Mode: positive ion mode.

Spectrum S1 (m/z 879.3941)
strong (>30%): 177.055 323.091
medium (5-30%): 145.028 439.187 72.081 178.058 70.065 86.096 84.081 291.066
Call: Low-mass fragments fit 86.096 C5H12N+, 84.081 C5H10N+, 72.081 C4H10N+, 70.065 C4H8N+. Eluted at 3.5 min.

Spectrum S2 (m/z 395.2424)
strong (>30%): 395.241 [precursor] 377.231 [C20H34NaO5+]
medium (5-30%): 359.268 378.234 72.081 59.050 [C3H7O+] 342.244 271.169 [C18H23O2+]
weak (<5%): 377.277 70.066
Call: Ion formula probably C20H36NaO6+. A better scan would help confirm this. Eluted at 3.5 min.

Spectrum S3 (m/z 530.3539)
strong (>30%): 131.070 [C6H11O3+] 59.050 [C3H7O+]
medium (5-30%): 103.075 [C5H11O2+] 117.091 [C6H13O2+] 132.074 177.055 [C10H9O3+] 89.060 [C4H9O2+] 133.086 [C6H13O3+] 70.066 86.097
Call: Ion formula probably C24H52NO11+. Eluted at 3.5 min.

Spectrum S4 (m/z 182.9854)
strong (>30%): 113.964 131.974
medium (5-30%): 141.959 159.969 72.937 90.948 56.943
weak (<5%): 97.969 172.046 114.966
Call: Reads as inorganic or metal-containing ion. Eluted at 3.5 min.

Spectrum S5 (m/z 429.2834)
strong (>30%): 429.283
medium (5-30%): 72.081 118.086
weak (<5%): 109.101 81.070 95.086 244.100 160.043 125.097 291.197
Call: Low-mass fragments fit 125.097 C8H13O+, 118.086 C5H12NO2+, 109.101 C8H13+, 95.086 C7H11+, 81.070 C6H9+, 72.081 C4H10N+. Eluted at 3.5 min.

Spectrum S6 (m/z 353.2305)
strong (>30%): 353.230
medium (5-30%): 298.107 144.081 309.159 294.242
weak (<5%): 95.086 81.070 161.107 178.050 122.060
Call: Ion formula probably C18H34NaO5+. Eluted at 3.5 min.

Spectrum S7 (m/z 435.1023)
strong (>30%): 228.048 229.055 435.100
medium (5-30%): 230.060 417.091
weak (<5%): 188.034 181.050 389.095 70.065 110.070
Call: Tentative formulas, best first: C19H19N2O10+ 0.87. If right, neutral C19H18N2O10, [M+H]+. Eluted at 3.6 min.

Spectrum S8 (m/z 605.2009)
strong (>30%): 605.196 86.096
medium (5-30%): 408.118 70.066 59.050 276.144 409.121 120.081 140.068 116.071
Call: Low-mass fragments fit 120.081 C8H10N+, 116.071 C5H10NO2+, 86.096 C5H12N+, 70.066 C4H8N+, 59.050 C3H7O+. Often a marker: 120.081 (phenylalanine immonium), 86.096 (leucine or isoleucine immonium), 70.066 (proline immonium); isomers are possible. Eluted at 3.6 min.

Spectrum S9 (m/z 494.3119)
strong (>30%): 287.163 [C18H23O3+] 304.190 [C18H26NO3+] 245.154 [C16H21O2+] 312.196 258.185 [C17H24NO+] 182.082 [C9H12NO3+] 277.216 [C18H29O2+] 136.076 [C8H10NO+] 81.070 [C6H9+]
medium (5-30%): 67.055 [C5H7+]
Call: Ion C27H44NO7+, likely [M+H]+ of C27H43NO7; structure open. Eluted at 3.6 min.

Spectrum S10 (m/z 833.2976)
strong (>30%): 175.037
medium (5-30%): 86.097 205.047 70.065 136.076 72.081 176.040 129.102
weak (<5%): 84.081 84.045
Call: Low-mass fragments fit 86.097 C5H12N+, 72.081 C4H10N+, 70.065 C4H8N+. Often a marker: 86.097 (leucine or isoleucine immonium); isomers are possible. Eluted at 3.6 min.

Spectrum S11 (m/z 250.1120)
strong (>30%): 182.050 [C6H8N5S+] 250.112 [precursor]
medium (5-30%): 194.050 [C7H8N5S+] 69.070 [C5H9+] 183.053
weak (<5%): 59.050 134.033 95.085
Call: [M+H]+ of C11H15N5S; best candidate, uncertain: N-(3-methylbut-2-enyl)-2-methylsulfanyl-7H-purin-6-amine, CSc1nc(NCC=C(C)C)c2[nH]cnc2n1. Eluted at 3.6 min.
Chance of each structure for C11H15N5S [M+H]+: N-(3-methylbut-2-enyl)-2-methylsulfanyl-7H-purin-6-amine, CSc1nc(NCC=C(C)C)c2[nH]cnc2n1 (62%); something else (38%)

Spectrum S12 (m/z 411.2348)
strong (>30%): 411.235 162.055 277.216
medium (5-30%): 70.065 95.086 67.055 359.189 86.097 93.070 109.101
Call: Low-mass fragments fit 109.101 C8H13+, 95.086 C7H11+, 93.070 C7H9+, 86.097 C5H12N+, 70.065 C4H8N+, 67.055 C5H7+. Often a marker: 86.097 (leucine or isoleucine immonium), 70.065 (proline immonium); isomers are possible. Eluted at 3.6 min.

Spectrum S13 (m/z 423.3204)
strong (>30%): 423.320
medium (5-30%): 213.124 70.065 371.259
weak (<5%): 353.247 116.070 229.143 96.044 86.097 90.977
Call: Tentative formulas, best first: C24H43N2O4+ 0.33. Low-mass fragments fit 116.070 C5H10NO2+, 86.097 C5H12N+, 70.065 C4H8N+. Often a marker: 70.065 (proline immonium); isomers are possible. Eluted at 3.6 min.

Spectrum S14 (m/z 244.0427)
strong (>30%): 216.048 [C12H10NOS+] 244.043 [precursor]
medium (5-30%): 202.032 [C11H8NOS+] 217.051
weak (<5%): 109.102 95.086 69.071 81.070 86.096
Call: Ion C13H10NO2S+, likely [M+H]+ of C13H9NO2S; structure open. Eluted at 3.6 min.

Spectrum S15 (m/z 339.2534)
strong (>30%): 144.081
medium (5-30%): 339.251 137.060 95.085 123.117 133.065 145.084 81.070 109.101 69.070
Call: Ion formula probably C20H35O4+. Much of the strong signal is not assigned to this ion. Eluted at 3.6 min.

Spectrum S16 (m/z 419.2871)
strong (>30%): 419.288 [precursor]
medium (5-30%): 70.066 [C4H8N+] 90.977 167.070 [C9H11O3+]
weak (<5%): 81.070 [C6H9+] 95.086 [C7H11+] 109.101 [C8H13+] 181.050 [C9H9O4+] 125.096 [C8H13O+] 119.085 [C9H11+]
Call: Ion C22H40N2NaO4+, likely [M+Na]+ of C22H40N2O4; structure open. Another ion of the same compound would help confirm this. Eluted at 3.6 min.

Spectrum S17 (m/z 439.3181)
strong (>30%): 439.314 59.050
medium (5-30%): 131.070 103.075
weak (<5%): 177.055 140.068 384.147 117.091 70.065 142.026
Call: Tentative formulas, best first: C29H43O3+ 0.69; C24H43N2O5+ 0.19. Assuming C29H43O3+: fragment formulas: 177.055 C10H9O3+, 131.070 C6H11O3+, 117.091 C6H13O2+, 103.075 C5H11O2+, 59.050 C3H7O+. Eluted at 3.6 min.

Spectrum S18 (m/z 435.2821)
strong (>30%): 435.282 [precursor] 269.147 [C11H22N2NaO4+]
medium (5-30%): 228.048 189.112 [C9H17O4+] 185.117 [C10H17O3+] 126.055 [C6H8NO2+] 270.149 81.070 [C6H9+]
weak (<5%): 177.054 [C10H9O3+] 144.044 [C9H6NO+]
Call: Ion formula probably C22H40N2NaO5+. Another ion of the same compound would help confirm this. Eluted at 3.6 min.

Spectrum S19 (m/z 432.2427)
strong (>30%): 216.106 [C10H18NO2S+] 146.027 [C5H8NO2S+] 177.055 [C10H9O3+] 293.210 [C18H29O3+]
medium (5-30%): 120.065 [C4H10NO3+] 163.039 [C9H7O3+] 432.237 [precursor] 414.232 [C21H36NO5S+] 145.028 [C9H5O2+] 95.085 [C7H11+]
Call: Ion formula probably C21H38NO6S+. Eluted at 3.6 min.

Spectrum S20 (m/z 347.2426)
strong (>30%): 293.211 [C18H29O3+] 275.200 [C18H27O2+]
medium (5-30%): 294.214 81.070 [C6H9+] 121.101 [C9H13+] 95.086 [C7H11+] 109.101 [C8H13+] 276.204 133.101 [C10H13+] 167.107 [C10H15O2+]
Call: Ion C18H35O6+, likely [M+H]+ of C18H34O6; structure open. Likely class: Fatty Acyls. Eluted at 3.7 min.
Chance of each structure for C18H34O6 [M+H]+: Phloionic acid, O=C(O)CCCCCCCC(O)C(O)CCCCCCCC(=O)O (30%); something else (70%)

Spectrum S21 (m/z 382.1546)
strong (>30%): 250.112 [C11H16N5S+] 182.050 [C6H8N5S+] 382.155 [precursor]
medium (5-30%): 194.049 251.115 72.081 [C4H10N+] 355.087 183.053
weak (<5%): 363.301 93.070
Call: Likely CSc1nc(NCC=C(C)C)c2ncn(C3OC(CO)C(O)C3O)c2n1 (C16H23N5O4S, [M+H]+). Likely class: Purine nucleosides. Eluted at 3.7 min.
Chance of each structure for C16H23N5O4S [M+H]+: CSc1nc(NCC=C(C)C)c2ncn(C3OC(CO)C(O)C3O)c2n1 (74%); something else (26%)

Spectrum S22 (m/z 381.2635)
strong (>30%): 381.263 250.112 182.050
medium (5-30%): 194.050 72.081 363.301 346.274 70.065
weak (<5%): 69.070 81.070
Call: Ion formula probably C22H37O5+. A better scan would help confirm this. Much of the strong signal is not assigned to this ion. Eluted at 3.7 min.

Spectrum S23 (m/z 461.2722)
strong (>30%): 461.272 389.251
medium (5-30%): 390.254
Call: [M+Na]+ of C21H42O9; a weak lead is CCCCCCOCCOCCOCCOCCOCCOCCOCCC(=O)O or something close to it. Eluted at 3.7 min.
Chance of each structure for C21H42O9 [M+Na]+: CCCCCCOCCOCCOCCOCCOCCOCCOCCC(=O)O (38%); CC(O)COC(C)COC(C)COC(C)COC(C)COC(C)COCCC(=O)O (17%); CC(O)COC(C)COC(C)COC(C)COC(C)COC(C)COC(C)C(=O)O (in silico) (3%); something else (42%)

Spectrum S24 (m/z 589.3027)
strong (>30%): 464.218 [C26H30N3O5+] 465.223 [C26H31N3O5+•] 346.191 [C22H24N3O+] 348.206 [C22H26N3O+] 589.299 [precursor]
medium (5-30%): 406.212 [C24H28N3O3+] 466.229 333.183 421.237 392.195 [C23H26N3O3+]
Call: Ion C33H41N4O6+, likely [M+H]+ of C33H40N4O6; structure open. Likely class: Tetrapyrroles and derivatives. Eluted at 3.7 min.
Chance of each structure for C33H40N4O6 [M+H]+: CC=C1C(=CC2=NC(=Cc3[nH]c(CC4NC(=O)C(CC)=C4C)c(C)c3CCC(=O)O)C(CCC(=O)O)=C2C)NC(=O)C1C (in silico) (10%); something else (90%)

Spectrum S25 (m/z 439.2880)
strong (>30%): 59.050 [C3H7O+] 131.070 [C6H11O3+] 177.055 [C10H9O3+]
medium (5-30%): 103.075 [C5H11O2+] 145.028 [C9H5O2+] 117.091 [C6H13O2+] 393.191 351.086 132.073
weak (<5%): 189.112
Call: Ion C21H43O9+, likely [M+H]+ of C21H42O9; structure open. Likely class: Organooxygen compounds. Eluted at 3.7 min.
Chance of each structure for C21H42O9 [M+H]+: CC(O)COC(C)COC(C)COC(C)COC(C)COC(C)COC(C)C(=O)O (in silico) (15%); CC(O)COC(C)COC(C)COC(C)COC(C)COC(C)COCCC(=O)O (9%); something else (76%)

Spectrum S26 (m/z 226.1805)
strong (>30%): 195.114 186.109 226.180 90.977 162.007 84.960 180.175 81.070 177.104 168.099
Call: Ion formula probably C13H24NO2+. Much of the strong signal is not assigned to this ion. Eluted at 3.7 min.

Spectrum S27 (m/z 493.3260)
strong (>30%): 84.081 [C5H10N+] 130.086 [C6H12NO2+] 475.317 [C27H43N2O5+] 182.081 [C9H12NO3+] 136.076 [C8H10NO+] 165.054 [C9H9O3+] 273.148 [C17H21O3+] 493.326 [precursor] 407.254 [C22H35N2O5+]
medium (5-30%): 419.253 [C23H35N2O5+]
Call: Ion C27H45N2O6+, likely [M+H]+ of C27H44N2O6; structure open. Eluted at 3.7 min.

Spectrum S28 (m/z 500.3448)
strong (>30%): 131.070 [C6H11O3+] 59.050 [C3H7O+]
medium (5-30%): 103.075 [C5H11O2+] 117.091 [C6H13O2+] 177.055 [C10H9O3+] 132.073
weak (<5%): 117.055 86.097 429.301 70.066
Call: Ion C23H50NO10+, likely [M+NH4]+ of C23H46O10; structure open. Eluted at 3.8 min.

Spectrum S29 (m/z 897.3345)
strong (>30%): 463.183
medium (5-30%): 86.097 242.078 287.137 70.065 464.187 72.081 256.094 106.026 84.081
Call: Low-mass fragments fit 86.097 C5H12N+, 84.081 C5H10N+, 72.081 C4H10N+, 70.065 C4H8N+. Often a marker: 86.097 (leucine or isoleucine immonium), 70.065 (proline immonium); isomers are possible. Eluted at 3.8 min.

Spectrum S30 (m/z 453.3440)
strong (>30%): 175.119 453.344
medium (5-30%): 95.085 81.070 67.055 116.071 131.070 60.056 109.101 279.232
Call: Tentative formulas, best first: C24H45N4O4+ 0.11. Low-mass fragments fit 116.071 C5H10NO2+, 109.101 C8H13+, 95.085 C7H11+, 81.070 C6H9+, 67.055 C5H7+. Eluted at 3.8 min.

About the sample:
Species: Mus musculus
Acquired on: Q Exactive
Preparation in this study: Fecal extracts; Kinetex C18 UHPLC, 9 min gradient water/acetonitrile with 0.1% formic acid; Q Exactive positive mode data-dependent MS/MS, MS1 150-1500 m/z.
Strain: C57BL/6N
Material: feces
Method: C18 UHPLC, Q Exactive, positive mode
Dataset: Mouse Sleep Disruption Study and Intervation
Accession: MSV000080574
